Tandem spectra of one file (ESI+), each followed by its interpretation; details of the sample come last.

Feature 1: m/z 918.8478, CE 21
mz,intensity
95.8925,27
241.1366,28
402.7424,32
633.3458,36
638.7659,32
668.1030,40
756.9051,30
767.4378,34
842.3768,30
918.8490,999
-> Best ion formula, uncertain: C58H112NO6+. This scan alone may not settle the call. Eluted at 11.9 min.

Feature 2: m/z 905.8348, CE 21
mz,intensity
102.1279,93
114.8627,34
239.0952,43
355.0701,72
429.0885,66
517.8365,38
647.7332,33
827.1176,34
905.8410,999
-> Best ion formula, uncertain: C57H110NO6+. The selected precursor is its M+1 isotope peak. Eluted at 11.9 min.

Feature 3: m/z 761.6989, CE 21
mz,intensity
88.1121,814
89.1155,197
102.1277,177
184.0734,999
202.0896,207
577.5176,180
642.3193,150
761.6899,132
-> Formula: undetermined. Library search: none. Eluted at 11.9 min.

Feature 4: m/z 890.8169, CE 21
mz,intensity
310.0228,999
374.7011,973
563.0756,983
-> Best ion formula, uncertain: C56H108NO6+. This scan alone may not settle the call. Much of the strong signal is not assigned to this ion. Eluted at 11.9 min.

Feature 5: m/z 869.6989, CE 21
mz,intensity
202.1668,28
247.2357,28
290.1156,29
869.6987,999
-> Ion formula C53H98KO6+; adduct and structure open. This ion alone may not settle the call. Eluted at 11.9 min.

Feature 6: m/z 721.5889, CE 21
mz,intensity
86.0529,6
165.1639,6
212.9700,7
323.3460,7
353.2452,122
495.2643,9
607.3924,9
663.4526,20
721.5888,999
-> Tentatively the lipid CE 22:5 (C49H78O2, [M+Na]+). This ion alone may not settle the call. Eluted at 11.9 min.
Peaks: 165.1639 C12H21+ | 353.2452 C22H34NaO2+ | 721.5888 C49H78NaO2+ precursor

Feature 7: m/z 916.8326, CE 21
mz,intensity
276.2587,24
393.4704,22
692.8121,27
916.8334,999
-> Best ion formula, uncertain: C58H110NO6+. This scan alone may not settle the call. Eluted at 11.9 min.

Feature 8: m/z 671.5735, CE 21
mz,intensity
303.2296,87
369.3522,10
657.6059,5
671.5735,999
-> Likely the lipid CE 18:2 (C45H76O2, [M+Na]+). This ion alone may not settle the call. Eluted at 11.9 min.
Peaks: 303.2296 C18H32NaO2+ | 369.3522 C27H45+ | 671.5735 C45H76NaO2+ precursor

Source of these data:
Sample origin: Homo sapiens; human cytomegalovirus
Instrument: Thermo Orbitrap Exploris 240
Run details: material: cultured primary fibroblast cells; treatment: HCMV infection with phosphonoacetic acid; strain: primary human foreskin fibroblasts (HFF); time: 72 hours post infection; dose: 100 ug/mL; method: positive mode, reversed phase C18
Data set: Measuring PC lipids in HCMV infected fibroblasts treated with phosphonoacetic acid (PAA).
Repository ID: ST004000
